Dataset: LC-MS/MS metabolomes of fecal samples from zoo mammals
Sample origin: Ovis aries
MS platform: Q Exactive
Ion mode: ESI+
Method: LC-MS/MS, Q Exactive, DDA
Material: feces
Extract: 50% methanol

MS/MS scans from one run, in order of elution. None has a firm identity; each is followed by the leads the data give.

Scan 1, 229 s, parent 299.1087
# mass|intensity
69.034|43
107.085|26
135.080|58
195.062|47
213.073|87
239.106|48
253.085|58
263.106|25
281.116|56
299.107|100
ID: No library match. No confident formula. By mass alone: 135.080 C9H11O+, 107.085 C8H11+, 69.034 C4H5O+.

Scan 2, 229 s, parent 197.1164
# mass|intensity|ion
107.085|36|C8H11+
113.060|50|C6H9O2+
113.964|100|
131.974|37|
133.101|22|C10H13+
137.096|28|C9H13O+
151.112|19|C10H15O+
167.106|20|C10H15O2+
179.106|53|C11H15O2+
197.117|87|precursor
ID: The ion is C11H17O3+.

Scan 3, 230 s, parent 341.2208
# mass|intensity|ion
84.081|12|C5H10N+
86.096|100|C5H12N+
91.054|31|C7H7+
95.086|3|
112.076|2|
123.080|2|
146.096|2|
231.150|6|C14H19N2O+
233.165|84|C14H21N2O+
249.160|7|C14H21N2O2+
ID: C21H29N2O2+; most likely C21H28N2O2 as [M+H]+. No structure assigned.

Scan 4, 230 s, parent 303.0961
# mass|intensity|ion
95.086|2|
107.049|3|
131.049|6|C9H7O+
138.019|3|
149.060|3|
257.128|10|
285.086|52|C15H13N2O4+
285.119|3|
286.070|100|C15H12NO5+
303.097|4|precursor
ID: C15H15N2O5+; most likely C15H14N2O5 as [M+H]+. No structure assigned.

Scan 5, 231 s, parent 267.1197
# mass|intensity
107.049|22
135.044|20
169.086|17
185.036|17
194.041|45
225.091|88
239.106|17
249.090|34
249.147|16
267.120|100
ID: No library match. No confident formula. By mass alone: 169.086 C9H13O3+.

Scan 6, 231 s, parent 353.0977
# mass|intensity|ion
81.070|7|C6H9+
93.070|7|C7H9+
95.086|12|C7H11+
121.101|12|C9H13+
125.096|15|C8H13O+
283.059|7|C16H11O5+
311.091|65|C18H15O5+
325.107|7|
335.090|24|
353.100|100|precursor
ID: Best ion formula, uncertain: C18H18NaO6+.
Structure candidates for C18H18O6 [M+Na]+, most likely first: 5,7,4'-trihydroxy-3'-methoxy-6,8-dimethylflavanone, COc1cc(C2CC(=O)c3c(O)c(C)c(O)c(C)c3O2)ccc1O: 0.05; COc1cc2c(c(OC)c1OC)C(c1ccc(O)cc1)CC(=O)O2: 0.04; COc1ccc(O)c(C2CC(=O)c3c(O)c(C)c(O)c(C)c3O2)c1: 0.03; other: 0.88

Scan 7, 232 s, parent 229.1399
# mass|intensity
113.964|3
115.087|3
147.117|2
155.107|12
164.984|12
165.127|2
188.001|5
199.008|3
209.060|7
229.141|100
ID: Best ion formula, uncertain: C10H22NaO4+. This ion alone may not settle the call.

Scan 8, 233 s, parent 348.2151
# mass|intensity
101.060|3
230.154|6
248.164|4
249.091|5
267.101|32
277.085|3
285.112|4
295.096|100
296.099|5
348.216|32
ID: Best ion formula, uncertain: C20H30NO4+. A better scan would help confirm this. Some main peaks are unassigned, so the spectrum may be mixed.

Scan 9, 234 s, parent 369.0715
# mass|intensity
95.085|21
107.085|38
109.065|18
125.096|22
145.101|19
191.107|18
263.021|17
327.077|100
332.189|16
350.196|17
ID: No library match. No confident formula. By mass alone: 145.101 C11H13+, 125.096 C8H13O+, 109.065 C7H9O+, 107.085 C8H11+, 95.085 C7H11+.

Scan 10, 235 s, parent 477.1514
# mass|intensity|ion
251.070|2|
353.116|2|
381.111|3|
395.127|10|C26H19O4+
405.111|4|
413.137|16|C26H21O5+
423.122|100|C27H19O5+
431.148|2|
441.132|8|C27H21O6+
459.143|4|
ID: C27H25O8+; most likely C27H24O8 as [M+H]+. No structure assigned.

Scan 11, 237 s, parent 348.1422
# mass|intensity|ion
81.070|11|C6H9+
83.086|11|C6H11+
95.085|9|C7H11+
107.086|11|C8H11+
121.101|13|C9H13+
125.096|31|C8H13O+
267.101|35|C17H15O3+
275.200|25|
293.211|14|
295.096|100|C18H15O4+
ID: C18H22NO6+; most likely C18H18O6 as [M+NH4]+. No structure assigned.

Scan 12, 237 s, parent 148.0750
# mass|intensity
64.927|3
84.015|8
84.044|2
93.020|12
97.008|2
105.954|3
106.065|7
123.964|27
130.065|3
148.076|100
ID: C9H10NO+; most likely C9H9NO as [M+H]+. No structure assigned.

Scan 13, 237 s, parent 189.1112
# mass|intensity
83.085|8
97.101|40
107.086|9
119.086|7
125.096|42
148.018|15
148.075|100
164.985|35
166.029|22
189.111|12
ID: The ion is C9H17O4+. A better scan would help confirm this.

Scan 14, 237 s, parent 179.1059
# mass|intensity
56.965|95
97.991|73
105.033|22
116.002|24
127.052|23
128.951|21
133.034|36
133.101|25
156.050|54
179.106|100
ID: C11H15O2+; most likely C11H14O2 as [M+H]+. No structure assigned. Some main peaks are unassigned, so the spectrum may be mixed.

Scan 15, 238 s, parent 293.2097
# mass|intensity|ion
69.070|30|C5H9+
81.070|21|C6H9+
95.049|30|C6H7O+
95.085|21|C7H11+
107.085|21|C8H11+
121.101|19|C9H13+
133.101|18|C10H13+
275.055|100|
275.200|50|C18H27O2+
293.209|22|precursor
ID: The ion is C18H29O3+.
